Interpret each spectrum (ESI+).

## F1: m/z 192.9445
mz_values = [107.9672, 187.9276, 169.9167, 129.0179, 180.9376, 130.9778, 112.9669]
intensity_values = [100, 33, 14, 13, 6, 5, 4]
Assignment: Reads as inorganic or metal-containing ion. Confidence 0.65. RT 1.2 min.

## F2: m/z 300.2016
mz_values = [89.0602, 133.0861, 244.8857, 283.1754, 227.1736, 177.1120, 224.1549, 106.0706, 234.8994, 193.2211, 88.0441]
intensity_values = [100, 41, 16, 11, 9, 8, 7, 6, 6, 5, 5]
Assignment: Likely Hexaethylene glycol, OCCOCCOCCOCCOCCOCCO (C12H26O7, [M+NH4]+). Likely class: Organooxygen compounds. A better scan would help confirm this. Confidence 0.87. RT 2.9 min.
Peak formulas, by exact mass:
283.1754 C12H27O7+ (loss of NH3)
133.0861 C6H13O3+ (piece *CCOCCOCCO)
89.0602 C4H9O2+ (piece *CCOCCO)
Candidates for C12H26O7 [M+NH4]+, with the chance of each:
Hexaethylene glycol, OCCOCCOCCOCCOCCOCCO 0.87
something else 0.13

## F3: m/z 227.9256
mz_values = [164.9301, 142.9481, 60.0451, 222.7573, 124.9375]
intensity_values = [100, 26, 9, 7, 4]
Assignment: Reads as inorganic or metal-containing ion. Confidence 0.65. RT 1.1 min.

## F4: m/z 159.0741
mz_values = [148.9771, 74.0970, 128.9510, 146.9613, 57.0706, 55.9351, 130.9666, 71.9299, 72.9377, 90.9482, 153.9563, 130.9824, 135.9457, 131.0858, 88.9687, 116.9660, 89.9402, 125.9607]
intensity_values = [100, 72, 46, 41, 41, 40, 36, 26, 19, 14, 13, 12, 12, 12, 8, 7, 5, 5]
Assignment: Formula: undetermined. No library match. RT 1.2 min.

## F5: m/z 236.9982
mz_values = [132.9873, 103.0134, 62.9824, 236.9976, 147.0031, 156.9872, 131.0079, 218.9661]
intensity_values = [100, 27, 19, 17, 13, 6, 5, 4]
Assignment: Reads as inorganic or metal-containing ion. Confidence 0.80. RT 1.1 min.

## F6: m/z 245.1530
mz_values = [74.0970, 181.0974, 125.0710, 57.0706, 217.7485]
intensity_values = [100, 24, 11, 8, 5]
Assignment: By mass alone: 74.0970 C4H12N+. Formula: undetermined. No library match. RT 1.3 min.

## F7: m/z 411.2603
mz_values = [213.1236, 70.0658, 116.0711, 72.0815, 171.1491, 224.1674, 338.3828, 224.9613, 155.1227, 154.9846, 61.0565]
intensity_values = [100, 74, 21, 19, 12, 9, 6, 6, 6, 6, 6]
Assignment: [M+H]+ of C20H34N4O5; probably CC(C)C(N)C(=O)NC(C(=O)N1CCCC1C(=O)N1CCCC1C(=O)O)C(C)C or a near isomer. Likely class: Polypeptides. Confidence 0.74. RT 1.8 min.
Peak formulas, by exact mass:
213.1236 C10H17N2O3+ (loss of C10H18N2O2)
171.1491 C9H19N2O+
116.0711 C5H10NO2+
72.0815 C4H10N+
70.0658 C4H8N+
Candidates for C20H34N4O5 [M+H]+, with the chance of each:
CC(C)C(N)C(=O)NC(C(=O)N1CCCC1C(=O)N1CCCC1C(=O)O)C(C)C 0.74
something else 0.26

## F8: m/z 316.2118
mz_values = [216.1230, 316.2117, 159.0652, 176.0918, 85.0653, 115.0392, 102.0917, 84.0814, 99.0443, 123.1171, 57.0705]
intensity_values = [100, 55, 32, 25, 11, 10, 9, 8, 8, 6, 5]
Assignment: [M+H]+ of C16H29NO5; best candidate, uncertain: COC(=O)CCC(=O)OCCN1C(C)(C)CC(O)CC1(C)C. Confidence 0.66. RT 2.0 min.
Peak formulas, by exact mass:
316.2117 precursor
216.1230 C10H18NO4+ (loss of C6H12O)
176.0918 C7H14NO4+ (loss of C9H16O)
159.0652 C7H11O4+ (loss of C9H19NO)
123.1171 C9H15+ (loss of C7H15NO5)
115.0392 C5H7O3+
102.0917 C5H12NO+
99.0443 C5H7O2+
85.0653 C5H9O+
84.0814 C5H10N+
57.0705 C4H9+
Candidates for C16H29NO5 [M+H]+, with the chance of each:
COC(=O)CCC(=O)OCCN1C(C)(C)CC(O)CC1(C)C 0.66
C=C(CC(=O)OC)OOCCN1C(C)(C)CC(O)CC1(C)C 0.06
COC(=O)CCC(=O)OCCN1C(C)(C)CCC(O)C1(C)C 0.03
something else 0.25

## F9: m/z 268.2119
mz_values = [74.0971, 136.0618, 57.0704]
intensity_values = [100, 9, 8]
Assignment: By mass alone: 74.0971 C4H12N+, 57.0704 C4H9+. Formula: undetermined. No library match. RT 1.5 min.

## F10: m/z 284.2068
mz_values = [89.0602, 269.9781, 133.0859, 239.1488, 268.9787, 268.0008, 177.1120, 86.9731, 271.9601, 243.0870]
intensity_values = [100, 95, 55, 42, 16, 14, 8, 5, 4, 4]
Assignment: Tentative composition C12H30NO6+. This spectrum alone may not be enough to confirm it. Confidence 0.68. RT 2.0 min.
Peak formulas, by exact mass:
239.1488 C10H23O6+ (loss of C2H7N)
133.0859 C6H13O3+ (loss of C6H17NO3)
89.0602 C4H9O2+ (loss of C8H21NO4)

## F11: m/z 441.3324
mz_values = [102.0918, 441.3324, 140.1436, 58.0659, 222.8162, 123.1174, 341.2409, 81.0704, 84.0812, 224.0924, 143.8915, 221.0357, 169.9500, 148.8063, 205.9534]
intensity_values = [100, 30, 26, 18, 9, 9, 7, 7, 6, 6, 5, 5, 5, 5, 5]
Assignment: Ion C24H45N2O5+, likely [M+H]+ of C24H44N2O5; structure open. Confidence 0.85. RT 1.8 min.
Peak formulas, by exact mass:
441.3324 precursor
224.0924 C11H14NO4+
140.1436 C9H18N+
123.1174 C9H15+
102.0918 C5H12NO+
84.0812 C5H10N+
81.0704 C6H9+
58.0659 C3H8N+
Candidates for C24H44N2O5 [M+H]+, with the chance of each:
CC1(C)CC(OC(=O)CCC(=O)OC2CC(C)(C)N(CCO)C(C)(C)C2)CC(C)(C)N1 (in silico) 0.16
something else 0.84

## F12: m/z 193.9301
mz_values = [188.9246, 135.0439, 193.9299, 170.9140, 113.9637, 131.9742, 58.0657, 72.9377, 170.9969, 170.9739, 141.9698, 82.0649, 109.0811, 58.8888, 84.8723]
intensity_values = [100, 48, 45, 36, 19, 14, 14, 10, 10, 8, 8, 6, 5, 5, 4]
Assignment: Neutral losses: HPO3 to 113.9637. Formula: undetermined. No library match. RT 2.8 min.

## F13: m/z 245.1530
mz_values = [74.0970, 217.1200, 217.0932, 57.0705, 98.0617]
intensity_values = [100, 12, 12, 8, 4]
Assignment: By mass alone: 74.0970 C4H12N+, 57.0705 C4H9+. Formula: undetermined. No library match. RT 2.4 min.

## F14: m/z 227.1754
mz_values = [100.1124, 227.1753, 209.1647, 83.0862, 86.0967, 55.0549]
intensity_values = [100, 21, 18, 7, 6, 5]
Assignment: [M+H]+ of C12H22N2O2; best candidate, uncertain: 1,8-diazacyclotetradecane-2,7-dione, O=C1CCCCC(=O)NCCCCCCN1. Confidence 0.64. RT 2.9 min.
Peak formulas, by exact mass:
227.1753 precursor
209.1647 C12H21N2O+ (loss of H2O)
100.1124 C6H14N+ (loss of C6H9NO2)
86.0967 C5H12N+ (loss of C7H11NO2)
83.0862 C6H11+ (loss of C6H12N2O2)
55.0549 C4H7+ (loss of C8H16N2O2)
Candidates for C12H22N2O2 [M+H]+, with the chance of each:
1,8-diazacyclotetradecane-2,7-dione, O=C1CCCCC(=O)NCCCCCCN1 0.64
something else 0.36

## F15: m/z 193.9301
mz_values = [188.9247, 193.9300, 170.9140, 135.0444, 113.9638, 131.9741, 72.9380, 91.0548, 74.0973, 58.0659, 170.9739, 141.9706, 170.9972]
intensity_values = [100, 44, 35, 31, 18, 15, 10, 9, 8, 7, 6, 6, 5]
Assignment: Neutral losses: HPO3 to 113.9638. Formula: undetermined. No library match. RT 1.8 min.

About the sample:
Acquired on: Q Exactive HF
Method: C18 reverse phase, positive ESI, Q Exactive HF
Run type: medium control
Project: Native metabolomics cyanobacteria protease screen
